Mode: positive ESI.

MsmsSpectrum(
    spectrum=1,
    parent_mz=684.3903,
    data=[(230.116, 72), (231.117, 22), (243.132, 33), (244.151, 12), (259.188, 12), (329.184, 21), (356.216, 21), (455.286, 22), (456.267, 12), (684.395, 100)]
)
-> Likely formula C31H53N7O10 ([M+H]+, ion C31H54N7O10+). Likely class: Carboxylic acids and derivatives. This scan alone may not settle the call. Estimated probability 0.87. Retention 2.8 min.

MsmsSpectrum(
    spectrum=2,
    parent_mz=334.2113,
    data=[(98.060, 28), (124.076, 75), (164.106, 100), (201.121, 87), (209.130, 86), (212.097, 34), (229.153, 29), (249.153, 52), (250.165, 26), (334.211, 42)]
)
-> Tentative formulas, best first: C18H28N3O3+ 0.28. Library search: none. Retention 2.9 min.

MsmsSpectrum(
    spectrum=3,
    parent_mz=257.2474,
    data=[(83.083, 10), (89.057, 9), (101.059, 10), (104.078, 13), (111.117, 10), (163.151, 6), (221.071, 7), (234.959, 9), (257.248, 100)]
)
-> Tentative composition C16H33O2+. Retention 1.6 min.

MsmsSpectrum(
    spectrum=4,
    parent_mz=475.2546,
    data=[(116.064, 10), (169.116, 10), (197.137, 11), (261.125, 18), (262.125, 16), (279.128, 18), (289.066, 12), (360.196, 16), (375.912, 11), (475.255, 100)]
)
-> Likely formula C24H34N4O6 ([M+H]+, ion C24H35N4O6+). Likely class: Polypeptides. This scan alone may not settle the call. Estimated probability 0.83. Retention 2.5 min.
Candidates for C24H34N4O6 [M+H]+, with the chance of each: CC(C)C(N)C(=O)N1CCCC1C(=O)NC(Cc1ccc(O)cc1)C(=O)N1CCCC1C(=O)O (in silico): 18%; not listed: 82%
Peak formulas, by exact mass: 262.125 C11H20NO6+; 279.128 C9H19N4O6+; 289.066 C15H13O6+; 475.255 C24H35N4O6+ (precursor)

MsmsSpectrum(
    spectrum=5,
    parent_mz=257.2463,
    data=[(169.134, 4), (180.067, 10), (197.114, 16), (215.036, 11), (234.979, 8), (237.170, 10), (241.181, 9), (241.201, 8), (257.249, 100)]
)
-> Tentative composition C16H33O2+. This scan alone may not settle the call. Retention 2.0 min.

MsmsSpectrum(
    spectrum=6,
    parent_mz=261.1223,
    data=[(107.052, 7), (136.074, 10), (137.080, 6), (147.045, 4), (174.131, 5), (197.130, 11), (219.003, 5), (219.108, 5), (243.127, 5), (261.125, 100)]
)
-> Composition C14H17N2O3+; not identified further. This scan alone may not settle the call. Retention 1.9 min.

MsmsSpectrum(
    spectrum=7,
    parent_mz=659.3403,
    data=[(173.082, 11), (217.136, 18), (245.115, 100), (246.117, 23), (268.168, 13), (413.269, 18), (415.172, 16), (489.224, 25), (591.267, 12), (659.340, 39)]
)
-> Likely formula C32H46N6O9 ([M+H]+, ion C32H47N6O9+). Likely class: Carboxylic acids and derivatives. This scan alone may not settle the call. Estimated probability 0.85. Retention 2.8 min.
Candidates for C32H46N6O9 [M+H]+, with the chance of each: CC(NC(=O)C(N)C(C)C)C(=O)N1CCCC1C(=O)NC(Cc1ccccc1)C(=O)N1CCCC1C(=O)NC(CCC(=O)O)C(=O)O: 28%; CC(N)C(=O)NC(C(=O)N1CCCC1C(=O)NC(Cc1ccccc1)C(=O)N1CCCC1C(=O)NC(CCC(=O)O)C(=O)O)C(C)C (in silico): 5%; not listed: 67%
Peak formulas, by exact mass: 268.168 C18H22NO+; 659.340 C32H47N6O9+ (precursor)

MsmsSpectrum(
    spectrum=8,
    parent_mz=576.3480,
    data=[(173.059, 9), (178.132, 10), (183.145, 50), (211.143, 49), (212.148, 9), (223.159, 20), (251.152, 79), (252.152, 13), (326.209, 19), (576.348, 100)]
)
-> Likely formula C28H45N7O6 ([M+H]+, ion C28H46N7O6+). Likely class: Polypeptides. Estimated probability 0.90. Retention 2.8 min.
Candidates for C28H45N7O6 [M+H]+, with the chance of each: CC(C)CC(NC(=O)C1CCCN1C(=O)C(CC(C)C)NC(=O)C(N)Cc1cnc[nH]1)C(=O)N1CCCC1C(=O)O: 18%; CCC(C)C(NC(=O)C(N)Cc1cnc[nH]1)C(=O)N1CCCC1C(=O)NC(CC(C)C)C(=O)N1CCCC1C(=O)O (in silico): 7%; CCC(C)C(NC(=O)C1CCCN1C(=O)C(NC(=O)C(N)Cc1cnc[nH]1)C(C)CC)C(=O)N1CCCC1C(=O)O (in silico): 5%; CC(C)CC(N)C(=O)NC(Cc1cnc[nH]1)C(=O)N1CCCC1C(=O)NC(CC(C)C)C(=O)N1CCCC1C(=O)O (in silico): 3%; not listed: 67%
Peak formulas, by exact mass: 173.059 C11H9O2+; 178.132 C10H16N3+; 211.143 C11H19N2O2+; 252.152 C9H22N3O5+; 576.348 C28H46N7O6+ (precursor)

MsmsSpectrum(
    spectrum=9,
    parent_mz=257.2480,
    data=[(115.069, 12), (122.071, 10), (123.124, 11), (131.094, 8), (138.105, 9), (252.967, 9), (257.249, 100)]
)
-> Tentative composition C16H33O2+. This scan alone may not settle the call. Retention 3.1 min.

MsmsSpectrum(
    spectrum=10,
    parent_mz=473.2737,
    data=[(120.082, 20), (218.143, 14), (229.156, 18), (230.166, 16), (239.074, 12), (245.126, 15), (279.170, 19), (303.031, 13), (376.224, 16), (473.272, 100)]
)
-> Likely formula C25H36N4O5 ([M+H]+, ion C25H37N4O5+). Likely class: Polypeptides. This scan alone may not settle the call. Estimated probability 0.91. Retention 3.1 min.
Candidates for C25H36N4O5 [M+H]+, with the chance of each: CCC(C)C(NC(=O)C1CCCN1C(=O)C(Cc1ccccc1)NC(=O)C1CCCN1)C(=O)O (in silico): 17%; CC(C)CC(NC(=O)C1CCCN1C(=O)C(Cc1ccccc1)NC(=O)C1CCCN1)C(=O)O (in silico): 3%; not listed: 80%
Peak formulas, by exact mass: 120.082 C8H10N+; 239.074 C9H11N4O4+; 473.272 C25H37N4O5+ (precursor)

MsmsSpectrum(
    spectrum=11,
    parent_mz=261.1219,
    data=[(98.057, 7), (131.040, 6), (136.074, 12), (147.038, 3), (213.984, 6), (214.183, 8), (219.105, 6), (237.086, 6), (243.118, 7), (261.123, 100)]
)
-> Composition C14H17N2O3+; not identified further. This scan alone may not settle the call. Retention 1.8 min.

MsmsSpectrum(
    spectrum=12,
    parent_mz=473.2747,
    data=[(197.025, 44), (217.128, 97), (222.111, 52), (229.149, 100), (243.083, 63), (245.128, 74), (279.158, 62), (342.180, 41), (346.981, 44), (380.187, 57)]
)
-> Likely formula C25H36N4O5 ([M+H]+, ion C25H37N4O5+). Likely class: Polypeptides. This scan alone may not settle the call. Estimated probability 0.93. Retention 3.2 min.
Candidates for C25H36N4O5 [M+H]+, with the chance of each: CCC(C)C(NC(=O)C1CCCN1C(=O)C(Cc1ccccc1)NC(=O)C1CCCN1)C(=O)O (in silico): 17%; CC(C)CC(NC(=O)C1CCCN1C(=O)C(Cc1ccccc1)NC(=O)C1CCCN1)C(=O)O (in silico): 3%; not listed: 80%
Peak formulas, by exact mass: 217.128 C8H17N4O3+; 222.111 C12H16NO3+; 245.128 C14H17N2O2+; 342.180 C19H24N3O3+; 380.187 C23H26NO4+ loss of C2H11N3O

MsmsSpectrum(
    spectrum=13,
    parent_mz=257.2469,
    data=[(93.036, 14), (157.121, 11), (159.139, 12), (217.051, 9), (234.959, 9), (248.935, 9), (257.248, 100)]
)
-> Tentative composition C16H33O2+. This scan alone may not settle the call. Retention 1.7 min.

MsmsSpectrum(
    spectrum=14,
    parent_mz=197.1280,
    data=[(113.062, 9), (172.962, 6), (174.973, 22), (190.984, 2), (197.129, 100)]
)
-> Composition C10H17N2O2+; not identified further. This scan alone may not settle the call. Retention 1.9 min.

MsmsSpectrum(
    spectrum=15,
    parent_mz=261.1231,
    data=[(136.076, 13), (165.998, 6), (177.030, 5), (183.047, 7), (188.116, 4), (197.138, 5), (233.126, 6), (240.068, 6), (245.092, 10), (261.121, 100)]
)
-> Tentative composition C14H17N2O3+. Retention 1.8 min.

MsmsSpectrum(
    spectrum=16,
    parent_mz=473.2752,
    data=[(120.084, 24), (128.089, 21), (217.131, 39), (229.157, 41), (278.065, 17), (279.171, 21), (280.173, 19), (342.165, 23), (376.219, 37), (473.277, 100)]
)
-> Likely formula C25H36N4O5 ([M+H]+, ion C25H37N4O5+). Likely class: Polypeptides. This scan alone may not settle the call. Estimated probability 0.93. Retention 3.1 min.
Candidates for C25H36N4O5 [M+H]+, with the chance of each: CCC(C)C(NC(=O)C1CCCN1C(=O)C(Cc1ccccc1)NC(=O)C1CCCN1)C(=O)O (in silico): 17%; CC(C)CC(NC(=O)C1CCCN1C(=O)C(Cc1ccccc1)NC(=O)C1CCCN1)C(=O)O (in silico): 3%; not listed: 80%
Peak formulas, by exact mass: 229.157 C16H21O+; 342.165 C20H24NO4+; 376.219 C20H30N3O4+ loss of C5H7NO; 473.277 C25H37N4O5+ (precursor)

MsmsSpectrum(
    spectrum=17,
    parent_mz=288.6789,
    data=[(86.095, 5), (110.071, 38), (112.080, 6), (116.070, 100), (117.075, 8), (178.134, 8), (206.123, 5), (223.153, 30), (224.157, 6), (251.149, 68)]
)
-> Low-mass fragments fit 86.095 C5H12N+. No formula scored well. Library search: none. Retention 2.8 min.

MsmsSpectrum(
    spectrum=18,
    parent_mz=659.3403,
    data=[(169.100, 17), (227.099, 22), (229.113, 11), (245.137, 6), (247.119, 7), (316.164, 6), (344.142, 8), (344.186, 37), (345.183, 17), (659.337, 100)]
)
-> Likely formula C32H46N6O9 ([M+H]+, ion C32H47N6O9+). Likely class: Carboxylic acids and derivatives. This scan alone may not settle the call. Estimated probability 0.93. Retention 3.0 min.
Candidates for C32H46N6O9 [M+H]+, with the chance of each: CC(N)C(=O)N1CCCC1C(=O)NC(Cc1ccccc1)C(=O)N1CCCC1C(=O)NC(CCC(=O)O)C(=O)NC(C(=O)O)C(C)C (in silico): 21%; not listed: 79%
Peak formulas, by exact mass: 169.100 C13H13+; 229.113 C5H17N4O6+; 316.164 C17H22N3O3+; 659.337 C32H47N6O9+ (precursor)

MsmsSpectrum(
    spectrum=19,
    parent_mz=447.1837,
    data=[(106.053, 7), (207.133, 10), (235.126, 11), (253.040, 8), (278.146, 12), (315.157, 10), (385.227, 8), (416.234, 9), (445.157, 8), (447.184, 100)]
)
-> No formula scored well. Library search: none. Retention 2.3 min.

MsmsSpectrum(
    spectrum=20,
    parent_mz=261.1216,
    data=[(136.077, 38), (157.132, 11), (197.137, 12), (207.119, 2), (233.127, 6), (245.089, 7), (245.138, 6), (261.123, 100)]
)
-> Composition C14H17N2O3+; not identified further. This scan alone may not settle the call. Estimated probability 0.95. Retention 1.8 min.
Candidates for C14H16N2O3 [M+H]+, with the chance of each: cyclo(tyrosyl-prolyl), O=C1NC(Cc2ccc(O)cc2)C(=O)N2CCCC12: 28%; not listed: 72%
Peak formulas, by exact mass: 136.077 C8H10NO+; 233.127 C13H17N2O2+ loss of CO; 245.089 C13H13N2O3+ loss of CH4; 261.123 C14H17N2O3+ (precursor)

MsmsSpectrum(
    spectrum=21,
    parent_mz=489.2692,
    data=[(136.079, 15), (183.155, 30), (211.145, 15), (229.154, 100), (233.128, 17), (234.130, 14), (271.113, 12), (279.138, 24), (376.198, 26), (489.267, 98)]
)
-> [M+H]+ of C25H36N4O6; a weak lead is CC(C)CC(N)C(=O)N1CCCC1C(=O)NC(Cc1ccc(O)cc1)C(=O)N1CCCC1C(=O)O or something close to it. Likely class: Polypeptides. This scan alone may not settle the call. Estimated probability 0.52. Retention 2.7 min.
Candidates for C25H36N4O6 [M+H]+, with the chance of each: CC(C)CC(N)C(=O)N1CCCC1C(=O)NC(Cc1ccc(O)cc1)C(=O)N1CCCC1C(=O)O: 30%; CCC(C)C(N)C(=O)N1CCCC1C(=O)NC(Cc1ccc(O)cc1)C(=O)N1CCCC1C(=O)O (in silico): 5%; not listed: 65%
Peak formulas, by exact mass: 229.154 C11H21N2O3+; 233.128 C13H17N2O2+; 234.130 C10H20NO5+; 279.138 C19H19O2+; 489.267 C25H37N4O6+ (precursor)

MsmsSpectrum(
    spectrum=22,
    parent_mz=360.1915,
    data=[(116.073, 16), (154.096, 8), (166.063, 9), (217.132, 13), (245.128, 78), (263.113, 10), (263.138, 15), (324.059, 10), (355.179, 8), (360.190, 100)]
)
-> [M+H]+ of C19H25N3O4; a weak lead is Pro-Phe-Pro, O=C(NC(Cc1ccccc1)C(=O)N1CCCC1C(=O)O)C1CCCN1 or something close to it. Likely class: Polypeptides. This scan alone may not settle the call. Estimated probability 0.65. Retention 2.3 min.
Candidates for C19H25N3O4 [M+H]+, with the chance of each: Pro-Phe-Pro, O=C(NC(Cc1ccccc1)C(=O)N1CCCC1C(=O)O)C1CCCN1: 65%; Phe-Pro-Pro, NC(Cc1ccccc1)C(=O)N1CCCC1C(=O)N1CCCC1C(=O)O: 7%; not listed: 28%
Peak formulas, by exact mass: 154.096 C7H12N3O+; 166.063 C12H8N+; 217.132 C13H17N2O+; 245.128 C14H17N2O2+; 263.138 C14H19N2O3+ loss of C5H7NO; 360.190 C19H26N3O4+ (precursor)

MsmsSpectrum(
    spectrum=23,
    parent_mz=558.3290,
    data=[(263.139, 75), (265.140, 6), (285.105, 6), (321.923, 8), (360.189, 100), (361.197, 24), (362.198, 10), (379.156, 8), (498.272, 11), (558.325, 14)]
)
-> [M+H]+ of C29H43N5O6; a weak lead is CC(C)C(N)C(=O)NC(C(=O)N1CCCC1C(=O)N1CCCC1C(=O)NC(Cc1ccccc1)C(=O)O)C(C)C or something close to it. Likely class: Polypeptides. This scan alone may not settle the call. Estimated probability 0.62. Retention 3.1 min.
Candidates for C29H43N5O6 [M+H]+, with the chance of each: CC(C)C(N)C(=O)NC(C(=O)N1CCCC1C(=O)N1CCCC1C(=O)NC(Cc1ccccc1)C(=O)O)C(C)C: 62%; not listed: 38%
Peak formulas, by exact mass: 285.105 C12H17N2O6+; 361.197 C21H29O5+; 379.156 C17H23N4O6+; 498.272 C26H36N5O5+ loss of C3H8O; 558.325 C29H44N5O6+ (precursor)

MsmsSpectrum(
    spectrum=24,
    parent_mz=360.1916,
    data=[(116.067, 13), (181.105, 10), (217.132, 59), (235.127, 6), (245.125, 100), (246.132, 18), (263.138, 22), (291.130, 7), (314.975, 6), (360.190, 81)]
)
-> [M+H]+ of C19H25N3O4; a weak lead is Pro-Phe-Pro, O=C(NC(Cc1ccccc1)C(=O)N1CCCC1C(=O)O)C1CCCN1 or something close to it. Likely class: Polypeptides. Estimated probability 0.68. Retention 2.4 min.
Candidates for C19H25N3O4 [M+H]+, with the chance of each: Pro-Phe-Pro, O=C(NC(Cc1ccccc1)C(=O)N1CCCC1C(=O)O)C1CCCN1: 68%; Phe-Pro-Pro, NC(Cc1ccccc1)C(=O)N1CCCC1C(=O)N1CCCC1C(=O)O: 8%; not listed: 24%
Peak formulas, by exact mass: 217.132 C13H17N2O+; 245.125 C14H17N2O2+; 263.138 C14H19N2O3+ loss of C5H7NO; 291.130 C15H19N2O4+ loss of C4H7N; 360.190 C19H26N3O4+ (precursor)

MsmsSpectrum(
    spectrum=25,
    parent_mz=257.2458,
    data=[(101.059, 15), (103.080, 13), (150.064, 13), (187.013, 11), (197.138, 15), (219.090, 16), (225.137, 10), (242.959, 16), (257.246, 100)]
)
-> Tentative composition C16H33O2+. This scan alone may not settle the call. Retention 1.7 min.

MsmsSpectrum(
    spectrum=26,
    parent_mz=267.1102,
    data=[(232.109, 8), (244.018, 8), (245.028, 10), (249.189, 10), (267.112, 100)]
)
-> Tentative composition C16H15N2O2+. This scan alone may not settle the call. Retention 2.7 min.

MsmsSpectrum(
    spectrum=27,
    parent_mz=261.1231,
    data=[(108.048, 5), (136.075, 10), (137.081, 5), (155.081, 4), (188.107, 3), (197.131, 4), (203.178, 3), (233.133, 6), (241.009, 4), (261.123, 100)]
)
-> Likely formula C14H16N2O3 ([M+H]+, ion C14H17N2O3+). Retention 1.9 min.

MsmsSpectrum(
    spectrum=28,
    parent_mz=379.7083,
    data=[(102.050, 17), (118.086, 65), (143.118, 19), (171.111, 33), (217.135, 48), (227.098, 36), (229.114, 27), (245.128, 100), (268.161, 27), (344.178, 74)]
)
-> Low-mass fragments fit 118.086 C5H12NO2+. No formula scored well. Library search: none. Retention 3.2 min.

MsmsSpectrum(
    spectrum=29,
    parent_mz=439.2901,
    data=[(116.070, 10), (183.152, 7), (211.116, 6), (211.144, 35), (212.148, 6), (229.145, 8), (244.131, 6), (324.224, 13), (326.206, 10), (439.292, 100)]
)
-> Likely formula C22H38N4O5 ([M+H]+, ion C22H39N4O5+). Likely class: Polypeptides. This scan alone may not settle the call. Estimated probability 0.93. Retention 2.9 min.
Candidates for C22H38N4O5 [M+H]+, with the chance of each: CCC(C)C(N)C(=O)N1CCCC1C(=O)NC(CC(C)C)C(=O)N1CCCC1C(=O)O (in silico): 6%; CC(C)CC(N)C(=O)N1CCCC1C(=O)NC(CC(C)C)C(=O)N1CCCC1C(=O)O (in silico): 6%; CCC(C)C(NC(=O)C1CCCN1C(=O)C(N)CC(C)C)C(=O)N1CCCC1C(=O)O (in silico): 4%; not listed: 84%
Peak formulas, by exact mass: 116.070 C5H10NO2+; 211.144 C11H19N2O2+; 244.131 C10H18N3O4+; 324.224 C17H30N3O3+; 326.206 C16H28N3O4+; 439.292 C22H39N4O5+ (precursor)

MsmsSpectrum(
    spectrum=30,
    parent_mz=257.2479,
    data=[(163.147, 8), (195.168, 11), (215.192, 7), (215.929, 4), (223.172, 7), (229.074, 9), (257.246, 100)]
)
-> Tentative composition C16H33O2+. This scan alone may not settle the call. Retention 1.6 min.

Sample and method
Species: Staphylococcus aureus
Acquired on: maXis
Study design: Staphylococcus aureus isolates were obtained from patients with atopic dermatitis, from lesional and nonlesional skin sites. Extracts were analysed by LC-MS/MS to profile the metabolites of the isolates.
Sample: extract: ethyl acetate/methanol 50/50, SPE Oasis HLB; clinical group: atopic dermatitis; material: bacterial isolate extract
Dataset: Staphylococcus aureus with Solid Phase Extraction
